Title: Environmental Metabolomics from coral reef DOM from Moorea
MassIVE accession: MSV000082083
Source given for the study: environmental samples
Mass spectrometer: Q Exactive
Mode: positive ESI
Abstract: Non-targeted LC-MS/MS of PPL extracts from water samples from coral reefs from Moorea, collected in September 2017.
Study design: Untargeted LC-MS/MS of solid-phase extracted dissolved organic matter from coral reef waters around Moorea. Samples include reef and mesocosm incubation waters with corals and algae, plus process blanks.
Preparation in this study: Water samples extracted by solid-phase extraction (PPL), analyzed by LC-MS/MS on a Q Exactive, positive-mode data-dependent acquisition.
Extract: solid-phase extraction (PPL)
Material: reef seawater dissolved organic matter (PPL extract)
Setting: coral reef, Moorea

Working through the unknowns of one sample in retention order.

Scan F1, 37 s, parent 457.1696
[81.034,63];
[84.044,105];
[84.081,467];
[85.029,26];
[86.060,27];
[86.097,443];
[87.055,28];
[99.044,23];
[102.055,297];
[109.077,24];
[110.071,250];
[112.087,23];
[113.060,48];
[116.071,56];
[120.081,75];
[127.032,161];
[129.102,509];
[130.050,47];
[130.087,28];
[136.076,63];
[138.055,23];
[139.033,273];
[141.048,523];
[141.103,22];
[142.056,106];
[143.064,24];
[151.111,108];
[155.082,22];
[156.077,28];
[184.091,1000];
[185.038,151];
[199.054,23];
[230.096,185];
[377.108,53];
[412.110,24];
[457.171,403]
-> C18H29N6O4S2+; most likely C18H28N6O4S2 as [M+H]+. No structure assigned.
Peak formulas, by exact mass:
- 81.034: C5H5O+
- 84.044: C4H6NO+
- 84.081: C5H10N+
- 86.097: C5H12N+
- 102.055: C4H8NO2+
- 110.071: C5H8N3+
- 113.060: C6H9O2+
- 116.071: C5H10NO2+
- 120.081: C8H10N+
- 127.032: C5H7N2S+
- 129.102: C6H13N2O+
- 130.050: C5H8NO3+
- 136.076: C8H10NO+
- 139.033: C6H7N2S+
- 141.048: C6H9N2S+
- 151.111: C8H13N3+•
- 184.091: C8H14N3S+
- 457.171: C18H29N6O4S2+ precursor
Structure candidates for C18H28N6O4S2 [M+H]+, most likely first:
- CN(C)C(Cc1ncn(C)c1SSc1c(CC(C(=O)O)N(C)C)ncn1C)C(=O)O: 0.38
- none of these: 0.62

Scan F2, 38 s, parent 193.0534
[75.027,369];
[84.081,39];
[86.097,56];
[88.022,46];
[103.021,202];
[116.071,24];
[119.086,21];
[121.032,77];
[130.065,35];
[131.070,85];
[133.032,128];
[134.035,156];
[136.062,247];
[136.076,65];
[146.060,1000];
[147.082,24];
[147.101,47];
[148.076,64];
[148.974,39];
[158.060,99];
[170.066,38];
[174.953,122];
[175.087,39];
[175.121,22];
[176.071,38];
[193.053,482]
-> Best ion formula, uncertain: C7H13O4S+. This ion alone may not settle the call.

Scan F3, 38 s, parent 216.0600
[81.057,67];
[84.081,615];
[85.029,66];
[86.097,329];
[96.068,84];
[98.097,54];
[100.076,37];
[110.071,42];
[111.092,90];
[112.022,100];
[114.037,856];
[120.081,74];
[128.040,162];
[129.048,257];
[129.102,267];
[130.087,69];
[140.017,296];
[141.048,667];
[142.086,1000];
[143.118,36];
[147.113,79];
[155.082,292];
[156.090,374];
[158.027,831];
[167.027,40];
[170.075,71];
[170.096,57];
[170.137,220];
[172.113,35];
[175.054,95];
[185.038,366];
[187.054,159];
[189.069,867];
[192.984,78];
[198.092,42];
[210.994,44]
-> Small ions: 85.029 C4H5O2+. Formula: undetermined. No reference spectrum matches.

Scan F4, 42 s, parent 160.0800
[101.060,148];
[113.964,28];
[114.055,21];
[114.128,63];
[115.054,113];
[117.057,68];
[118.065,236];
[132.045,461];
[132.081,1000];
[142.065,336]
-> Formula: undetermined. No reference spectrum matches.

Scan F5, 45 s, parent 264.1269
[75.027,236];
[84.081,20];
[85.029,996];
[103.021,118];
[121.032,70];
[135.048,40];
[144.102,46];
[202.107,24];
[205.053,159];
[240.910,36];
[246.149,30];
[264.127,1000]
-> Ion formula C11H22NO4S+; adduct and structure open. Class: Fatty Acyls.
Peak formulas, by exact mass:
- 75.027: C3H7S+ (loss of C8H15NO4)
- 85.029: C4H5O2+ (loss of C7H17NO2S)
- 103.021: C4H7OS+ (loss of C7H15NO3)
- 121.032: C4H9O2S+ (loss of C7H13NO2)
- 135.048: C5H11O2S+ (loss of C6H11NO2)
- 144.102: C7H14NO2+ (loss of C4H8O2S)
- 205.053: C8H13O4S+ (loss of C3H9N)
- 264.127: C11H22NO4S+ precursor
Structure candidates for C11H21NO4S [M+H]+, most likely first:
- CSCCC(=O)OC(CC(=O)[O-])C[N+](C)(C)C: 0.30
- none of these: 0.70

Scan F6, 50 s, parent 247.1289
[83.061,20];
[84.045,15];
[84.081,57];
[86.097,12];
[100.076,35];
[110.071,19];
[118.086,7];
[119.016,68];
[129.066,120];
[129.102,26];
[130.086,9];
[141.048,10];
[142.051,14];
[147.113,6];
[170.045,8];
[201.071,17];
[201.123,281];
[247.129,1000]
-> C10H19N2O5+; most likely C10H18N2O5 as [M+H]+. No structure assigned. Class: Carboxylic acids and derivatives.
Peak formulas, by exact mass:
- 83.061: C4H7N2+ (loss of C6H12O5)
- 84.045: C4H6NO+ (loss of C6H13NO4)
- 84.081: C5H10N+ (loss of C5H9NO5)
- 86.097: C5H12N+ (loss of C5H7NO5)
- 100.076: C5H10NO+ (loss of C5H9NO4)
- 129.066: C5H9N2O2+ (loss of C5H10O3)
- 129.102: C6H13N2O+ (loss of C4H6O4)
- 201.123: C9H17N2O3+ (loss of CH2O2)
- 247.129: C10H19N2O5+ precursor

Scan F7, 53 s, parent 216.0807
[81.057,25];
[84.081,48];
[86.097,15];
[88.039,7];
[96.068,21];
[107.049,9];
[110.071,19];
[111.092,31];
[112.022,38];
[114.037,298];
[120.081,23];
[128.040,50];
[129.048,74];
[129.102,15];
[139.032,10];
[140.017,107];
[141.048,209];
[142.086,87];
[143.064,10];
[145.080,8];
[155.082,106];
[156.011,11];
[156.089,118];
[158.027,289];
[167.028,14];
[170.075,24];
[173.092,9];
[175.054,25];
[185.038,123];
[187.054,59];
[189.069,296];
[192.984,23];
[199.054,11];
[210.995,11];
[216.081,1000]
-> Best ion formula, uncertain: C8H14N3O2S+. The call may need more than this one scan.
Peak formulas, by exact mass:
- 84.081: C5H10N+ (loss of C3H4N2O2S)
- 86.097: C5H12N+ (loss of C3H2N2O2S)
- 110.071: C5H8N3+ (loss of C3H6O2S)
- 111.092: C6H11N2+ (loss of C2H3NO2S)
- 112.022: C5H6NS+ (loss of C3H8N2O2)
- 114.037: C5H8NS+ (loss of C3H6N2O2)
- 120.081: C8H10N+ (loss of H4N2O2S)
- 129.048: C5H9N2S+ (loss of C3H5NO2)
- 129.102: C6H13N2O+ (loss of C2HNOS)
- 140.017: C6H6NOS+ (loss of C2H8N2O)
- 141.048: C6H9N2S+ (loss of C2H5NO2)
- 142.086: C7H12NO2+ (loss of CH2N2S)
- 155.082: C7H11N2O2+ (loss of CH3NS)
- 158.027: C6H8NO2S+ (loss of C2H6N2)
- 167.028: C7H7N2OS+ (loss of CH7NO)
- 170.075: C7H12N3S+ (loss of CH2O2)
- 175.054: C6H11N2O2S+ (loss of C2H3N)
- 185.038: C7H9N2O2S+ (loss of CH5N)
- 187.054: C7H11N2O2S+ (loss of CH3N)
- 189.069: C7H13N2O2S+ (loss of HCN)
- 216.081: C8H14N3O2S+ precursor
Structure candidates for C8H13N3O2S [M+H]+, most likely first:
- Ovothiol B, CNC(Cc1c(S)ncn1C)C(=O)O: 0.47
- none of these: 0.53

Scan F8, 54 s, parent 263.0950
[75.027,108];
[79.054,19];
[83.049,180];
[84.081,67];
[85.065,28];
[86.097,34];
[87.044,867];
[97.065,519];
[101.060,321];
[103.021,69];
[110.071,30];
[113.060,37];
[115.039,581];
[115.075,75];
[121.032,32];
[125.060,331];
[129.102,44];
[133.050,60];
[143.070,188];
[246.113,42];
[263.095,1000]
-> Candidate ion formulas, none certain: C11H19O5S+ (score 0.67, explains 86%). Top candidate: [M+H]+ of C11H18O5S. Under C11H19O5S+: fragments: 143.070 C7H11O3+, 133.050 C5H9O4+, 125.060 C7H9O2+, 115.075 C6H11O2+, 115.039 C5H7O3+, 113.060 C6H9O2+, 103.021 C4H7OS+, 101.060 C5H9O2+, 97.065 C6H9O+, 87.044 C4H7O2+, 83.049 C5H7O+, 75.027 C3H7S+. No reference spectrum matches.
